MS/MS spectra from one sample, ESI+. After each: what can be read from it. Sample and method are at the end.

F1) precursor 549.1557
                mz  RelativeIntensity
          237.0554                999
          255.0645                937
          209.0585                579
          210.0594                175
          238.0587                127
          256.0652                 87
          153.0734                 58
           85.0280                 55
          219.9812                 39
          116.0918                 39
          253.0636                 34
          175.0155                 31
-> Best ion formula, uncertain: C26H29O13+. Estimated probability 0.79. RT = 2.1 min.
Assigned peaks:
m/z 255.0645 C15H11O4+
m/z 237.0554 C15H9O3+
m/z 209.0585 C14H9O2+
m/z 85.0280 C4H5O2+

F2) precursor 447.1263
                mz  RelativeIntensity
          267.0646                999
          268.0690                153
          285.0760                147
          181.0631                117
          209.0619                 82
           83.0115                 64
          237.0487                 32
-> Ion C22H23O10+, likely [M+H]+ of C22H22O10; structure open. Estimated probability 0.76. RT = 2.1 min.
Possible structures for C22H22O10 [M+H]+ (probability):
COc1c(COC2OC(CO)C(O)C(O)C2O)c(O)cc2c1C(=O)c1ccccc1C2=O, p=0.08
COc1c(CO)c(OC2OC(CO)C(O)C(O)C2O)cc2c1C(=O)c1ccccc1C2=O, p=0.05
COc1c(CO)cc2c(c1OC1OC(CO)C(O)C(O)C1O)C(=O)c1ccccc1C2=O, p=0.03
something else, p=0.84
Assigned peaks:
m/z 285.0760 C16H13O5+ (loss of C6H10O5)
m/z 267.0646 C16H11O4+ (loss of C6H12O6)
m/z 209.0619 C14H9O2+
m/z 181.0631 C13H9O+
m/z 83.0115 C4H3O2+

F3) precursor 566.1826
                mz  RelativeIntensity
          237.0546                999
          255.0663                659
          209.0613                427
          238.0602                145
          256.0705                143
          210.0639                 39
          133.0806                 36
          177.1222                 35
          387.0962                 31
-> Ion C26H32NO13+, likely [M+NH4]+ of C26H28O13; structure open. Estimated probability 0.79. RT = 2.1 min.
Possible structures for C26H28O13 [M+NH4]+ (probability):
Rubiadinprimeveroside, Cc1c(OC2OC(COC3OCC(O)C(O)C3O)C(O)C(O)C2O)cc2c(c1O)C(=O)c1ccccc1C2=O, p=0.20
something else, p=0.80
Assigned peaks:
m/z 255.0663 C15H11O4+
m/z 237.0546 C15H9O3+
m/z 209.0613 C14H9O2+

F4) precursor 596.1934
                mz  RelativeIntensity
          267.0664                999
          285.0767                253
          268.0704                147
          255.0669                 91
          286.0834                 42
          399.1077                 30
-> [M+NH4]+ of C27H30O14; probably Damnacanthol3-O-primeveroside, COc1c(CO)c(OC2OC(COC3OCC(O)C(O)C3O)C(O)C(O)C2O)cc2c1C(=O)c1ccccc1C2=O or a near isomer. Likely class: Anthracenes. Estimated probability 0.71. RT = 2.2 min.
Possible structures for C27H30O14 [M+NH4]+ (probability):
Damnacanthol3-O-primeveroside, COc1c(CO)c(OC2OC(COC3OCC(O)C(O)C3O)C(O)C(O)C2O)cc2c1C(=O)c1ccccc1C2=O, p=0.18
COc1c(COC2OC(COC3OCC(O)C(O)C3O)C(O)C(O)C2O)c(O)cc2c1C(=O)c1ccccc1C2=O, p=0.09
something else, p=0.73
Assigned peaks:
m/z 285.0767 C16H13O5+
m/z 267.0664 C16H11O4+
m/z 255.0669 C15H11O4+

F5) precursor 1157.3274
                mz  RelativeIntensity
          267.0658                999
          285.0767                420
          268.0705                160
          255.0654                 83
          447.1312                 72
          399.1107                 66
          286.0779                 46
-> Best ion formula, uncertain: C54H61O28+. This scan alone may not settle the call. Estimated probability 0.74. RT = 2.2 min.
Possible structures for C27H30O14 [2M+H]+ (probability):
Isorhoifolin, CC1OC(OCC2OC(Oc3cc(O)c4c(=O)cc(-c5ccc(O)cc5)oc4c3)C(O)C(O)C2O)C(O)C(O)C1O, p=0.10
something else, p=0.90
Assigned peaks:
m/z 285.0767 C16H13O5+
m/z 267.0658 C16H11O4+
m/z 255.0654 C15H11O4+

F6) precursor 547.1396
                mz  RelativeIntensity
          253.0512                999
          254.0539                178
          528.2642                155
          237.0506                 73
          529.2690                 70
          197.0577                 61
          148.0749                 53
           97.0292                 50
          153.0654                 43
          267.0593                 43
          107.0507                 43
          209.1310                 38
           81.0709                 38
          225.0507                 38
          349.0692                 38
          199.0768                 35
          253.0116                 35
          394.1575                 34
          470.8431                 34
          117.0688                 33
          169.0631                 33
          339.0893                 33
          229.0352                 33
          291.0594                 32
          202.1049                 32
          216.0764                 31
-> Best ion formula, uncertain: C26H27O13+. Estimated probability 0.54. RT = 2.3 min.
Assigned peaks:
m/z 253.0512 C15H9O4+
m/z 197.0577 C13H9O2+
m/z 107.0507 C7H7O+
m/z 97.0292 C5H5O2+

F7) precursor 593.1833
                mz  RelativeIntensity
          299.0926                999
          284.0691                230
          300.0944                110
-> [M+H]+ of C28H32O14; a weak lead is COc1ccc(-c2coc3cc(OC4OC(COC5OCC(O)(CO)C5O)C(O)C(O)C4O)c(OC)cc3c2=O)cc1 or something close to it. Likely class: Isoflavonoids. Estimated probability 0.51. RT = 2.4 min.
Assigned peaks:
m/z 299.0926 C17H15O5+

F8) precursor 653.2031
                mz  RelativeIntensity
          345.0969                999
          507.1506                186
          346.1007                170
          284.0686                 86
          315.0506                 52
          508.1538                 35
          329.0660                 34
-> [M+H]+ of C30H36O16; a weak lead is 3',4',5'-Trimethoxytricetin 7-[rhamnosyl-(1->6)-glucoside], COc1cc(-c2cc(=O)c3c(O)cc(OC4OC(COC5OC(C)C(O)C(O)C5O)C(O)C(O)C4O)cc3o2)cc(OC)c1OC or something close to it. Likely class: Flavonoids. Estimated probability 0.58. RT = 2.5 min.
Assigned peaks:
m/z 507.1506 C24H27O12+ (loss of C6H10O4)
m/z 345.0969 C18H17O7+
m/z 315.0506 C16H11O7+

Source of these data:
MS platform: Maxis II HD Bruker q-TOF
Preparation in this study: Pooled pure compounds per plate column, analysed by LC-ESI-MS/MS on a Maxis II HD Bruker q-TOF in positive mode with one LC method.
Run type: standard
Material: [4-(1-acetyloxyprop-2-enyl)-2-methoxyphenyl] 2-methylpropanoate
Study: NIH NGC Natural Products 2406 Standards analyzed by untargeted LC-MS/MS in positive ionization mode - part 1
